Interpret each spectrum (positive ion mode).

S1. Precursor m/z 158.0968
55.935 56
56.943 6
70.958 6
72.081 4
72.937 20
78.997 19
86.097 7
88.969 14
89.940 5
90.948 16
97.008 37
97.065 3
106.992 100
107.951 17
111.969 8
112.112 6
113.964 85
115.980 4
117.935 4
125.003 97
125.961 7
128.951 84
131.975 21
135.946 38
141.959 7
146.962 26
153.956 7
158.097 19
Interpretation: Best ion formula, uncertain: C11H12N+. This spectrum alone may not be enough to confirm it. Much of the strong signal is not assigned to this ion. RT 130 s.

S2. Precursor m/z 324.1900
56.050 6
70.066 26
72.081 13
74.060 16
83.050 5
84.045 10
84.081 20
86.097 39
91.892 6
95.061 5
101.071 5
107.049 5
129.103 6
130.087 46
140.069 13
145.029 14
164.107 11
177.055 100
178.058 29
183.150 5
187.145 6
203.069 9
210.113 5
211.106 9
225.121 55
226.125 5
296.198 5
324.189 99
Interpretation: Likely formula C14H27N3O4 ([M+Na]+, ion C14H27N3NaO4+). A better scan would help confirm this. RT 132 s.
Assigned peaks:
  324.189 precursor
  225.121 C9H18N2NaO3+
  211.106 C8H16N2NaO3+
  210.113 C11H16NO3+
  187.145 C9H19N2O2+
  183.150 C10H19N2O+
  177.055 C10H9O3+
  164.107 C10H14NO+
  145.029 C9H5O2+
  140.069 C5H11NNaO2+
  130.087 C6H12NO2+
  129.103 C6H13N2O+
  107.049 C7H7O+
  101.071 C4H9N2O+
  95.061 C5H7N2+
  86.097 C5H12N+
  84.081 C5H10N+
  84.045 C4H6NO+
  83.050 C5H7O+
  74.060 C3H8NO+
  72.081 C4H10N+
  70.066 C4H8N+
  56.050 C3H6N+
Possible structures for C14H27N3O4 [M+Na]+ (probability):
  Leu-Ala-Val, CC(C)CC(N)C(=O)NC(C)C(=O)NC(C(=O)O)C(C)C, p=8%
  Ile-Ala-Val, CCC(C)C(N)C(=O)NC(C)C(=O)NC(C(=O)O)C(C)C, p=6%
  Ala-Leu-Val, CC(C)CC(NC(=O)C(C)N)C(=O)NC(C(=O)O)C(C)C, p=6%
  Ala-Ile-Val, CCC(C)C(NC(=O)C(C)N)C(=O)NC(C(=O)O)C(C)C, p=5%
  not listed, p=75%

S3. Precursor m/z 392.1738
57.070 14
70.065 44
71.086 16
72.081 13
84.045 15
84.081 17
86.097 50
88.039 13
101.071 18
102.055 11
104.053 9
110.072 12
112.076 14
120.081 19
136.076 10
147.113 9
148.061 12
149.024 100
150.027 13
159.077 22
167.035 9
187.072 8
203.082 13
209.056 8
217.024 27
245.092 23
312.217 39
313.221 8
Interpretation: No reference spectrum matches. No formula scored well. Precursor loses SO3 to 312.217. Low-mass fragments fit 159.077 C6H11N2O3+, 147.113 C6H15N2O2+, 136.076 C8H10NO+, 120.081 C8H10N+, 112.076 C6H10NO+, 110.072 C5H8N3+, 102.055 C4H8NO2+, 101.071 C4H9N2O+, 88.039 C3H6NO2+, 86.097 C5H12N+, 84.081 C5H10N+, 84.045 C4H6NO+, 72.081 C4H10N+, 71.086 C5H11+, 70.065 C4H8N+, 57.070 C4H9+. Often a marker: 120.081 (phenylalanine immonium), 86.097 (leucine or isoleucine immonium), 84.081 (lysine or pipecolate immonium); isomers are possible. RT 136 s.

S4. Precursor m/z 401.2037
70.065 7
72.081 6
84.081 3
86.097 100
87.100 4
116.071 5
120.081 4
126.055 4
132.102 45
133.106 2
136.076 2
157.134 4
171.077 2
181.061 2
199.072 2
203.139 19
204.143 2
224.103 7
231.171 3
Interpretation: Best ion formula, uncertain: C17H29N4O7+. RT 137 s.
Assigned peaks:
  224.103 C10H14N3O3+
  203.139 C9H19N2O3+
  157.134 C8H17N2O+
  132.102 C6H14NO2+
  120.081 C8H10N+
  116.071 C5H10NO2+
  86.097 C5H12N+
  72.081 C4H10N+
  70.065 C4H8N+

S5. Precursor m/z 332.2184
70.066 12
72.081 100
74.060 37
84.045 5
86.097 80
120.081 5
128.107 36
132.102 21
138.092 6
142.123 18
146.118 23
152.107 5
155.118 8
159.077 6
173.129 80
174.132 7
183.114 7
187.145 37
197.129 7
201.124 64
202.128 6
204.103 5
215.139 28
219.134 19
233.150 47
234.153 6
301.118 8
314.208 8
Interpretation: Likely formula C15H29N3O5 ([M+H]+, ion C15H30N3O5+). RT 137 s.
Assigned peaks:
  314.208 C15H28N3O4+
  233.150 C10H21N2O4+
  219.134 C9H19N2O4+
  215.139 C10H19N2O3+
  204.103 C12H14NO2+
  201.124 C9H17N2O3+
  197.129 C10H17N2O2+
  187.145 C9H19N2O2+
  183.114 C9H15N2O2+
  173.129 C8H17N2O2+
  159.077 C6H11N2O3+
  155.118 C8H15N2O+
  152.107 C9H14NO+
  146.118 C7H16NO2+
  142.123 C8H16NO+
  138.092 C8H12NO+
  132.102 C6H14NO2+
  128.107 C7H14NO+
  120.081 C8H10N+
  86.097 C5H12N+
  84.045 C4H6NO+
  74.060 C3H8NO+
  72.081 C4H10N+
  70.066 C4H8N+
Possible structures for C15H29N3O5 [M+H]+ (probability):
  Leu-Thr-Val, CC(C)CC(N)C(=O)NC(C(=O)NC(C(=O)O)C(C)C)C(C)O, p=7%
  Val-Thr-Leu, CC(C)CC(NC(=O)C(NC(=O)C(N)C(C)C)C(C)O)C(=O)O, p=7%
  not listed, p=86%

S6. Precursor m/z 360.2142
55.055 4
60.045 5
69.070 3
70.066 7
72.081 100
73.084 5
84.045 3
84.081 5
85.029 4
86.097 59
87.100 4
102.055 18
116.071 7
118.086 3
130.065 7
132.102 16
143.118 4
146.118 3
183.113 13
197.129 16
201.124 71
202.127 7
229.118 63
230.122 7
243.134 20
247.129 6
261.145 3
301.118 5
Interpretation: Likely formula C16H29N3O6 ([M+H]+, ion C16H30N3O6+). RT 139 s.
Assigned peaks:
  247.129 C10H19N2O5+
  243.134 C11H19N2O4+
  229.118 C10H17N2O4+
  201.124 C9H17N2O3+
  197.129 C10H17N2O2+
  183.113 C9H15N2O2+
  132.102 C6H14NO2+
  130.065 C9H8N+
  116.071 C5H10NO2+
  102.055 C4H8NO2+
  86.097 C5H12N+
  84.081 C5H10N+
  72.081 C4H10N+
  70.066 C4H8N+
  60.045 C2H6NO+
  55.055 C4H7+
Possible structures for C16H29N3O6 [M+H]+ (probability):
  Val-Glu-Ile, CCC(C)C(NC(=O)C(CCC(=O)O)NC(=O)C(N)C(C)C)C(=O)O, p=7%
  Glu-Val-Ile, CCC(C)C(NC(=O)C(NC(=O)C(N)CCC(=O)O)C(C)C)C(=O)O, p=3%
  not listed, p=90%

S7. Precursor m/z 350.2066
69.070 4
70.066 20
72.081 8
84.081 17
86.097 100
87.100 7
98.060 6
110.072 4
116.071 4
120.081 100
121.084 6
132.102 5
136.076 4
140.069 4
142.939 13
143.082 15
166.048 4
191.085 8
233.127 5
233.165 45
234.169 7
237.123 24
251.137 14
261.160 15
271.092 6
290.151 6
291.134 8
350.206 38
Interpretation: Tentatively Phe-Ile-Ala, CCC(C)C(NC(=O)C(N)Cc1ccccc1)C(=O)NC(C)C(=O)O or a related isomer (C18H27N3O4, [M+H]+). Class: Polypeptides. RT 140 s.
Assigned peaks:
  350.206 precursor
  291.134 C15H19N2O4+
  290.151 C15H20N3O3+
  261.160 C15H21N2O2+
  237.123 C12H17N2O3+
  233.165 C14H21N2O+
  191.085 C15H11+
  143.082 C6H11N2O2+
  132.102 C6H14NO2+
  120.081 C8H10N+
  116.071 C5H10NO2+
  98.060 C5H8NO+
  86.097 C5H12N+
  84.081 C5H10N+
  72.081 C4H10N+
  70.066 C4H8N+
Possible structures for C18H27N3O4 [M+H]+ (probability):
  Phe-Ile-Ala, CCC(C)C(NC(=O)C(N)Cc1ccccc1)C(=O)NC(C)C(=O)O, p=6%
  Leu-Phe-Ala, CC(C)CC(N)C(=O)NC(Cc1ccccc1)C(=O)NC(C)C(=O)O, p=6%
  Ile-Phe-Ala, CCC(C)C(N)C(=O)NC(Cc1ccccc1)C(=O)NC(C)C(=O)O, p=4%
  Phe-Ala-Ile, CCC(C)C(NC(=O)C(C)NC(=O)C(N)Cc1ccccc1)C(=O)O, p=3%
  not listed, p=81%

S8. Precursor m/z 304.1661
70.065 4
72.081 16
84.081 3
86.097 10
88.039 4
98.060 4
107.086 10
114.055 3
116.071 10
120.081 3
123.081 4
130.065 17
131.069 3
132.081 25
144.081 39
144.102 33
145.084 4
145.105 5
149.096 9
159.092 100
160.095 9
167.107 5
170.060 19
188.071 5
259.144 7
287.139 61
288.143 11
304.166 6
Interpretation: Tentatively Val-trp, CC(C)C(N)C(=O)NC(Cc1c[nH]c2ccccc12)C(=O)O or a related isomer (C16H21N3O3, [M+H]+). Class: Carboxylic acids and derivatives. A better scan would help confirm this. RT 140 s.
Assigned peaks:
  304.166 precursor
  287.139 C16H19N2O3+
  259.144 C15H19N2O2+
  188.071 C11H10NO2+
  170.060 C11H8NO+
  167.107 C10H15O2+
  159.092 C10H11N2+
  149.096 C10H13O+
  144.102 C7H14NO2+
  144.081 C10H10N+
  132.081 C9H10N+
  130.065 C9H8N+
  116.071 C5H10NO2+
  107.086 C8H11+
  88.039 C3H6NO2+
  86.097 C5H12N+
  72.081 C4H10N+
Possible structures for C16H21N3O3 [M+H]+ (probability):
  Val-trp, CC(C)C(N)C(=O)NC(Cc1c[nH]c2ccccc12)C(=O)O, p=55%
  2-(2-aminopentanoylamino)-3-(1H-indol-3-yl)propanoic acid, CCCC(N)C(=O)NC(Cc1c[nH]c2ccccc12)C(=O)O, p=4%
  not listed, p=41%

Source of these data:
Sample origin: Homo sapiens
Instrument: Q Exactive
Preparation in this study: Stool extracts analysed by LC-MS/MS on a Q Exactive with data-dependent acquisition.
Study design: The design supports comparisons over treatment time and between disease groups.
Material: feces
Time: week 0
Clinical group: inflammatory bowel disease
Data set: Untargeted Metabolomics Samples UCSD
MassIVE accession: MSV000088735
